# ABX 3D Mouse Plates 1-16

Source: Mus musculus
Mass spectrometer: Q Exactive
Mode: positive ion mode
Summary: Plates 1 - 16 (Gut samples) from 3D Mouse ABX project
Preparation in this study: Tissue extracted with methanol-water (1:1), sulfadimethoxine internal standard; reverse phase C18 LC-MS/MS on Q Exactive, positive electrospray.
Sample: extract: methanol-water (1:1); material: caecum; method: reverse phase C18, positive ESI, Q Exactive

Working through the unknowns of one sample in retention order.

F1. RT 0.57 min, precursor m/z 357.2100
70.0655[100.0] = C4H8N+
72.0811[15.7] = C4H10N+
84.0446[14.7] = C4H6NO+
84.0809[43.8] = C5H10N+
86.0966[78.3] = C5H12N+
110.0715[18.8] = C5H8N3+
116.0705[13.9] = C5H10NO2+
127.0864[4.6] = C6H11N2O+
129.1022[63.3] = C6H13N2O+
130.0864[7.0] = C6H12NO2+
132.1022[6.6] = C6H14NO2+
141.1018[6.4] = C7H13N2O+
147.1130[16.3] = C6H15N2O2+
155.0817[24.5] = C7H11N2O2+
156.0767[5.6] = C6H10N3O2+
169.0976[13.5] = C8H13N2O2+
183.1127[5.4] = C9H15N2O2+
183.1496[15.6] = C10H19N2O+
229.1554[5.3] = C11H21N2O3+
242.1869[4.5] = C12H24N3O2+
244.1640[5.2]
357.2144[9.8] = C16H29N4O5+ precursor
-> Ion C16H29N4O5+, likely [M+H]+ of C16H28N4O5; structure open.

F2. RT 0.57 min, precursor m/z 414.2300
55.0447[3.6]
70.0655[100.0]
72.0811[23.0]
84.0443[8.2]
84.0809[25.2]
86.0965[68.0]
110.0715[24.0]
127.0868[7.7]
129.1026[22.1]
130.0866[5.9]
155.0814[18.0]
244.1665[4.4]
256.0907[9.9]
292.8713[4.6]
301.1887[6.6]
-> Low-mass fragments fit 155.0814 C7H11N2O2+, 130.0866 C6H12NO2+, 129.1026 C6H13N2O+, 127.0868 C6H11N2O+, 110.0715 C5H8N3+, 86.0965 C5H12N+, 84.0809 C5H10N+, 84.0443 C4H6NO+, 72.0811 C4H10N+, 70.0655 C4H8N+. Commonly read as 110.0715 (histidine immonium), 86.0965 (leucine or isoleucine immonium), 84.0809 (lysine or pipecolate immonium), though other structures fit.

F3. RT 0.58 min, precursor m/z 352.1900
60.0448[6.1] = C2H6NO+
70.0655[24.7] = C4H8N+
72.0811[71.8] = C4H10N+
84.0446[21.2] = C4H6NO+
84.0810[32.7] = C5H10N+
86.0966[61.0] = C5H12N+
102.0549[8.7] = C4H8NO2+
110.0715[21.7] = C5H8N3+
120.0809[100.0] = C8H10N+
129.1023[19.7] = C6H13N2O+
130.0860[9.1] = C6H12NO2+
136.0758[59.4] = C8H10NO+
143.1183[29.7] = C7H15N2O+
147.1125[8.1] = C6H15N2O2+
159.1127[6.5] = C7H15N2O2+
162.0555[5.7] = C9H8NO2+
171.1133[9.3] = C8H15N2O2+
177.1025[22.0] = C10H13N2O+
219.1496[5.9] = C13H19N2O+
235.1438[5.6] = C13H19N2O2+
249.1614[6.2]
253.1180[6.0]
-> Best ion formula, uncertain: C14H30N3O5S+. Another ion of the same compound would help confirm this.

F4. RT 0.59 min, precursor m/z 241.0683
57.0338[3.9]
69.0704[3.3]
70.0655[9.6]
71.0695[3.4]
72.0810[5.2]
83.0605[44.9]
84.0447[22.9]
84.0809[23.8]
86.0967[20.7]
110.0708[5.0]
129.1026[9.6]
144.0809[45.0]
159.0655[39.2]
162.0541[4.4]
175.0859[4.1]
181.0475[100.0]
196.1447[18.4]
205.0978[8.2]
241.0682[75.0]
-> Precursor loses C2H4O2 to 181.0475. Low-mass fragments fit 110.0708 C5H8N3+, 84.0447 C4H6NO+, 83.0605 C4H7N2+, 70.0655 C4H8N+. Commonly read as 84.0447 (glutamate or glutamine fragment), though other structures fit.

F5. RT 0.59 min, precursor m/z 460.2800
70.0655[12.3] = C4H8N+
72.0811[36.4] = C4H10N+
84.0446[12.0] = C4H6NO+
84.0810[13.5] = C5H10N+
86.0966[100.0] = C5H12N+
101.0712[11.5]
110.0713[13.4]
129.1024[19.4]
130.0499[10.3] = C5H8NO3+
130.0863[13.6] = C6H12NO2+
133.0607[4.3]
147.0766[25.1]
147.1128[24.9]
173.1288[25.7]
186.1245[8.1]
187.1441[23.0]
201.0859[5.7]
201.1239[14.6]
215.1394[15.2]
244.0940[6.4]
246.1439[14.7]
260.1971[10.3]
-> Best ion formula, uncertain: C21H44NNaO6P+. This spectrum alone may not be enough to confirm it.

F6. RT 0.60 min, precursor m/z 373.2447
70.0654[14.8] = C4H8N+
72.0812[14.4] = C4H10N+
84.0446[8.4] = C4H6NO+
84.0810[21.9] = C5H10N+
86.0966[100.0] = C5H12N+
98.0965[4.5] = C6H12N+
101.0712[4.4] = C4H9N2O+
129.1022[18.3] = C6H13N2O+
130.0499[22.2] = C5H8NO3+
130.0865[13.2] = C6H12NO2+
147.0766[35.0] = C5H11N2O3+
147.1131[19.3] = C6H15N2O2+
185.1653[4.5] = C10H21N2O+
199.1806[23.1] = C11H23N2O+
227.1749[8.6] = C12H23N2O2+
260.1966[4.8] = C12H26N3O3+
-> [M+H]+ of C17H32N4O5; a weak lead is Ile-Ile-Gln, CCC(C)C(N)C(=O)NC(C(=O)NC(CCC(N)=O)C(=O)O)C(C)CC or something close to it.
Chance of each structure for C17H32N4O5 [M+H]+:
- Ile-Ile-Gln, CCC(C)C(N)C(=O)NC(C(=O)NC(CCC(N)=O)C(=O)O)C(C)CC: 12%
- Ile-Leu-Gln, CCC(C)C(N)C(=O)NC(CC(C)C)C(=O)NC(CCC(N)=O)C(=O)O: 4%
- Leu-Leu-Gln, CC(C)CC(N)C(=O)NC(CC(C)C)C(=O)NC(CCC(N)=O)C(=O)O: 3%
- other: 81%

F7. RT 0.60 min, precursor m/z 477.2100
56.0499[6.1] = C3H6N+
70.0654[10.6] = C4H8N+
72.0811[32.4] = C4H10N+
74.0604[8.6] = C3H8NO+
84.0448[19.0] = C4H6NO+
84.0809[22.8] = C5H10N+
86.0966[100.0] = C5H12N+
87.1000[7.6]
101.0707[6.7] = C4H9N2O+
102.0551[8.1] = C4H8NO2+
104.0529[5.8] = C4H10NS+
110.0712[11.1] = C5H8N3+
129.1021[28.4] = C6H13N2O+
130.0493[8.3] = C5H8NO3+
130.0863[5.9] = C6H12NO2+
131.9477[6.6]
136.0759[6.3] = C8H10NO+
175.1190[8.3] = C6H15N4O2+
201.1232[6.0] = C9H17N2O3+
217.0823[10.1]
258.1451[7.1] = C11H20N3O4+
477.2141[13.9] = C18H33N6O7S+ precursor
-> Best ion formula, uncertain: C18H33N6O7S+. This scan alone may not settle the call.

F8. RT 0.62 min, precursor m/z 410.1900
60.0448[6.7] = C2H6NO+
70.0655[25.6] = C4H8N+
72.0811[79.8] = C4H10N+
84.0448[19.7] = C4H6NO+
84.0810[26.6] = C5H10N+
86.0965[65.2] = C5H12N+
87.0553[6.0] = C3H7N2O+
101.0712[5.9] = C4H9N2O+
102.0554[18.1] = C4H8NO2+
110.0714[23.5] = C5H8N3+
120.0807[64.9] = C8H10N+
129.1023[21.2] = C6H13N2O+
130.0861[6.2] = C6H12NO2+
136.0759[100.0] = C8H10NO+
147.1132[7.6] = C6H15N2O2+
165.0552[9.1] = C9H9O3+
182.0813[24.9] = C9H12NO3+
183.1128[8.9] = C9H15N2O2+
201.1233[25.2] = C9H17N2O3+
229.1178[18.9] = C10H17N2O4+
249.1606[26.6] = C14H21N2O2+
297.1175[9.3]
-> [M+H]+ of C19H27N3O7; a weak lead is Ile-Asp-Tyr, CCC(C)C(N)C(=O)NC(CC(=O)O)C(=O)NC(Cc1ccc(O)cc1)C(=O)O or something close to it.
Chance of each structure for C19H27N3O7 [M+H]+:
- Ile-Asp-Tyr, CCC(C)C(N)C(=O)NC(CC(=O)O)C(=O)NC(Cc1ccc(O)cc1)C(=O)O: 20%
- Leu-Asp-Tyr, CC(C)CC(N)C(=O)NC(CC(=O)O)C(=O)NC(Cc1ccc(O)cc1)C(=O)O: 8%
- other: 72%

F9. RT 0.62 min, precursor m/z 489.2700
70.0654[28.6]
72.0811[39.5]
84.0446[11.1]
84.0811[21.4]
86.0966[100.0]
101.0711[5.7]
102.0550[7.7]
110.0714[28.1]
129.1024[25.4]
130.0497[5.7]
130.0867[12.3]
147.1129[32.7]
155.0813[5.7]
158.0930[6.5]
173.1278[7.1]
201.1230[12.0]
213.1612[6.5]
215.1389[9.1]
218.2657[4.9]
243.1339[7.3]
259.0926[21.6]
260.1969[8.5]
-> Low-mass fragments fit 155.0813 C7H11N2O2+, 147.1129 C6H15N2O2+, 130.0867 C6H12NO2+, 130.0497 C5H8NO3+, 129.1024 C6H13N2O+, 110.0714 C5H8N3+, 102.0550 C4H8NO2+, 101.0711 C4H9N2O+, 86.0966 C5H12N+, 84.0811 C5H10N+, 84.0446 C4H6NO+, 72.0811 C4H10N+, 70.0654 C4H8N+. Commonly read as 110.0714 (histidine immonium), 86.0966 (leucine or isoleucine immonium), 84.0811 (lysine or pipecolate immonium), though other structures fit. Formula candidates: C25H37N4O6+ (97% of fragment height).

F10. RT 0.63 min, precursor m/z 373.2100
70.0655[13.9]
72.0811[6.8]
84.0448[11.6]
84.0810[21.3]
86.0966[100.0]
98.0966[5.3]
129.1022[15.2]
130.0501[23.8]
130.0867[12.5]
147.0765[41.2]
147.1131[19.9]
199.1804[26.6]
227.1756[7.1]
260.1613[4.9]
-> Low-mass fragments fit 147.1131 C6H15N2O2+, 147.0765 C5H11N2O3+, 130.0867 C6H12NO2+, 130.0501 C5H8NO3+, 129.1022 C6H13N2O+, 98.0966 C6H12N+, 86.0966 C5H12N+, 84.0810 C5H10N+, 84.0448 C4H6NO+, 72.0811 C4H10N+, 70.0655 C4H8N+. Commonly read as 86.0966 (leucine or isoleucine immonium), 84.0810 (lysine or pipecolate immonium), though other structures fit.

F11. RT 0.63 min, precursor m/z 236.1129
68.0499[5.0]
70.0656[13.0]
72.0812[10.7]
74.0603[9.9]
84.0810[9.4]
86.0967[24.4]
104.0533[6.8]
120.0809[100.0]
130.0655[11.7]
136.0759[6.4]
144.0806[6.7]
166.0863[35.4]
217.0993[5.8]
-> Ion formula C9H18NO6+; adduct and structure open. This scan alone may not settle the call.

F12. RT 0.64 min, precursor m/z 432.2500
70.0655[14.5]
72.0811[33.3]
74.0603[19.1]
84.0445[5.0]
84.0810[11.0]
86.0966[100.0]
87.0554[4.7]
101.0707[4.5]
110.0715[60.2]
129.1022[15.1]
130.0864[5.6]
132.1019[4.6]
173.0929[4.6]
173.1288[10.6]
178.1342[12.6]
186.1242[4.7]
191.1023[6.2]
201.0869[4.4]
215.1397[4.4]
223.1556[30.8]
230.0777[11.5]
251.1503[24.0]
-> Low-mass fragments fit 173.1288 C8H17N2O2+, 130.0864 C6H12NO2+, 129.1022 C6H13N2O+, 110.0715 C5H8N3+, 86.0966 C5H12N+, 84.0810 C5H10N+, 84.0445 C4H6NO+, 74.0603 C3H8NO+, 72.0811 C4H10N+, 70.0655 C4H8N+. Commonly read as 110.0715 (histidine immonium), though other structures fit.

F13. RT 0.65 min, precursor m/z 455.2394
70.0654[33.5] = C4H8N+
72.0811[28.0] = C4H10N+
84.0809[7.3] = C5H10N+
86.0967[24.4] = C5H12N+
110.0715[59.0] = C5H8N3+
120.0806[8.9] = C8H10N+
129.1022[20.0] = C6H13N2O+
136.0762[7.0] = C8H10NO+
141.1023[16.8] = C7H13N2O+
156.0768[100.0] = C6H10N3O2+
157.0970[5.7] = C7H13N2O2+
297.8492[5.1]
398.9254[5.8]
-> [M+H]+ of C23H30N6O4; a weak lead is CC(C)CC(N)C(=O)NC(Cc1c[nH]c2ccccc12)C(=O)NC(Cc1cnc[nH]1)C(=O)O or something close to it.
Chance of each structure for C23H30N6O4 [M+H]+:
- CCC(C)C(N)C(=O)NC(Cc1c[nH]c2ccccc12)C(=O)NC(Cc1cnc[nH]1)C(=O)O: 21%
- CC(C)CC(N)C(=O)NC(Cc1c[nH]c2ccccc12)C(=O)NC(Cc1cnc[nH]1)C(=O)O: 9%
- CCC(C)C(NC(=O)C(N)Cc1c[nH]c2ccccc12)C(=O)NC(Cc1cnc[nH]1)C(=O)O: 4%
- other: 66%

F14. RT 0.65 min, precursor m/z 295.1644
72.0811[3.6]
84.0446[7.4] = C4H6NO+
84.0807[5.5] = C5H10N+
86.0966[100.0] = C5H12N+
120.0809[36.1] = C8H10N+
129.1022[3.2]
136.0756[5.0] = C8H10NO+
148.0608[3.3]
165.0548[4.2] = C9H9O3+
166.0863[11.3] = C9H12NO2+
182.0813[9.8] = C9H12NO3+
231.1133[5.2] = C13H15N2O2+ (C2H8O2 lost)
295.1658[3.1] = C15H23N2O4+ precursor
-> [M+H]+ of C15H22N2O4; a weak lead is H-Leu-Tyr-OH, CC(C)CC(N)C(=O)NC(Cc1ccc(O)cc1)C(=O)O or something close to it.
Chance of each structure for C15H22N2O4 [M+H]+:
- H-Leu-Tyr-OH, CC(C)CC(N)C(=O)NC(Cc1ccc(O)cc1)C(=O)O: 55%
- Ile-Tyr, CCC(C)C(N)C(=O)NC(Cc1ccc(O)cc1)C(=O)O: 11%
- other: 34%

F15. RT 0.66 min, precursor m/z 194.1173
58.0656[21.6] = C3H8N+
107.0492[4.2] = C7H7O+ (C4H9NO lost)
135.0441[65.4] = C8H7O2+ (C3H9N lost)
170.9141[3.1]
188.9250[8.6]
194.1176[100.0] = C11H16NO2+ precursor
-> Tentatively (4-carboxyphenyl)methyl-trimethylazanium, C[N+](C)(C)Cc1ccc(C(=O)O)cc1 (C11H16NO2, [M]+).
Chance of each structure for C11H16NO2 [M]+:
- (4-carboxyphenyl)methyl-trimethylazanium, C[N+](C)(C)Cc1ccc(C(=O)O)cc1: 57%
- (3-carboxyphenyl)methyl-trimethylazanium, C[N+](C)(C)Cc1cccc(C(=O)O)c1: 6%
- other: 37%

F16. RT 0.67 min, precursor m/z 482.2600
55.0514[6.6]
70.0657[8.4] = C4H8N+
72.0810[5.2] = C4H10N+
86.0964[14.5] = C5H12N+
110.0714[100.0] = C5H8N3+
120.0807[33.1] = C8H10N+
136.0760[9.7] = C8H10NO+
216.1918[5.9]
235.0830[8.2] = C10H11N4O3+
393.2139[8.5] = C19H29N4O5+ (CH8NNaO2 lost)
482.2578[37.4] = C20H37N5NaO7+ precursor
-> Best ion formula, uncertain: C20H37N5NaO7+. Another ion of the same compound would help confirm this.

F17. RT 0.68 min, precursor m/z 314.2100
57.9329[5.4]
70.0655[71.7] = C4H8N+
72.0811[51.0] = C4H10N+
84.0445[11.1] = C4H6NO+
84.0811[15.2] = C5H10N+
85.0286[7.8] = C4H5O2+
86.0965[100.0] = C5H12N+
102.0551[7.1] = C4H8NO2+
110.0715[36.2] = C5H8N3+
129.1022[8.1] = C6H13N2O+
136.0758[9.5] = C8H10NO+
156.0774[8.3] = C6H10N3O2+
169.1337[7.4] = C9H17N2O+
197.1288[14.2] = C10H17N2O2+
201.1235[15.7] = C9H17N2O3+
215.1397[55.5] = C10H19N2O3+ (C5H9NO lost)
268.2038[6.6]
314.2072[52.6] = C15H28N3O4+ precursor
-> Ion C15H28N3O4+, likely [M+H]+ of C15H27N3O4; structure open.

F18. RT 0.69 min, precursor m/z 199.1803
69.0702[3.7]
72.0811[18.2] = C4H10N+
74.0967[73.1] = C4H12N+
86.0966[100.0] = C5H12N+
100.0757[21.1] = C5H10NO+ (C6H13N lost)
154.1221[3.1]
199.1801[17.3] = C11H23N2O+ precursor
-> Ion formula C11H23N2O+; adduct and structure open. This scan alone may not settle the call.

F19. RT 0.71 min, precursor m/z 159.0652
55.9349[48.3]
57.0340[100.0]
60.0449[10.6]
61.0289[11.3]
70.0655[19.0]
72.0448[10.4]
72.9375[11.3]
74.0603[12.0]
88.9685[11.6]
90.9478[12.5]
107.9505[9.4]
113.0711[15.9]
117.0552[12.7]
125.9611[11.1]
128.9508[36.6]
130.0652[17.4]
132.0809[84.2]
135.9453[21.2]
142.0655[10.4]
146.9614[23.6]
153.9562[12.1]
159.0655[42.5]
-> Precursor loses C2H2O to 117.0552. Low-mass fragments fit 117.0552 C5H9O3+, 113.0711 C5H9N2O+, 61.0289 C2H5O2+, 57.0340 C3H5O+.

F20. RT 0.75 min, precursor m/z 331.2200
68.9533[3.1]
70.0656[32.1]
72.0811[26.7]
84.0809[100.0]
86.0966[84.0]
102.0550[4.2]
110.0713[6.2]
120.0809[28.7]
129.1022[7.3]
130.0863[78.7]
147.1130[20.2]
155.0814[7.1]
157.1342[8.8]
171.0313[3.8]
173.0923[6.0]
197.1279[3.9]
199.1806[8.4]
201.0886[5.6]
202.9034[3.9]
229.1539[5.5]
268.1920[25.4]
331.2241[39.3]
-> Low-mass fragments fit 147.1130 C6H15N2O2+, 130.0863 C6H12NO2+, 129.1022 C6H13N2O+, 120.0809 C8H10N+, 110.0713 C5H8N3+, 86.0966 C5H12N+, 84.0809 C5H10N+, 72.0811 C4H10N+, 70.0656 C4H8N+. Commonly read as 120.0809 (phenylalanine immonium), 86.0966 (leucine or isoleucine immonium), 84.0809 (lysine or pipecolate immonium), though other structures fit.

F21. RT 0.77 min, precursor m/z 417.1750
57.0783[3.7]
68.9648[3.7]
70.0655[20.0] = C4H8N+
72.0811[34.6] = C4H10N+
84.0812[4.4] = C5H10N+
86.0965[100.0] = C5H12N+
102.0553[4.4] = C4H8NO2+
110.0713[7.5] = C5H8N3+
116.0703[6.2] = C5H10NO2+
129.1022[18.1] = C6H13N2O+
147.0766[6.5] = C5H11N2O3+
173.1285[5.8] = C8H17N2O2+
175.1191[22.4] = C6H15N4O2+
185.1653[8.3] = C10H21N2O+
199.0698[4.9] = C6H12N2NaO4+
201.1235[4.8] = C9H17N2O3+
254.1095[6.1]
346.1398[9.1] = C17H20N3O5+ (CH6NNaO lost)
359.0468[5.2]
408.6510[4.8]
417.1747[19.8] = C18H26N4NaO6+ precursor
-> Ion C18H26N4NaO6+, likely [M+Na]+ of C18H26N4O6; structure open.

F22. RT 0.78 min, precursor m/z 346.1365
70.0655[63.8] = C4H8N+
72.0811[100.0] = C4H10N+
74.0605[7.9] = C3H8NO+
84.0808[12.6] = C5H10N+
86.0965[95.5] = C5H12N+
118.0863[8.1] = C5H12NO2+
120.0807[9.7] = C8H10N+
129.1018[14.6] = C6H13N2O+
136.0757[27.7] = C8H10NO+
147.1132[8.8] = C6H15N2O2+
169.1339[13.8] = C9H17N2O+
181.0594[7.4] = C6H10N2NaO3+
183.1134[7.7] = C9H15N2O2+
188.0688[12.9] = C9H11NNaO2+
197.1290[11.9] = C10H17N2O2+
199.0699[58.4] = C6H12N2NaO4+
199.1803[25.9]
201.1237[11.1] = C9H17N2O3+
229.1178[8.5] = C10H17N2O4+
285.0985[7.3]
326.7918[7.1]
346.1389[45.1] = C15H21N3NaO5+ precursor
-> Ion C15H21N3NaO5+, likely [M+Na]+ of C15H21N3O5; structure open. This scan alone may not settle the call.
Chance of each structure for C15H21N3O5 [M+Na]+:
- Ser-Ala-Phe, CC(NC(=O)C(N)CO)C(=O)NC(Cc1ccccc1)C(=O)O: 10%
- Ala-Ser-Phe, CC(N)C(=O)NC(CO)C(=O)NC(Cc1ccccc1)C(=O)O: 4%
- other: 86%
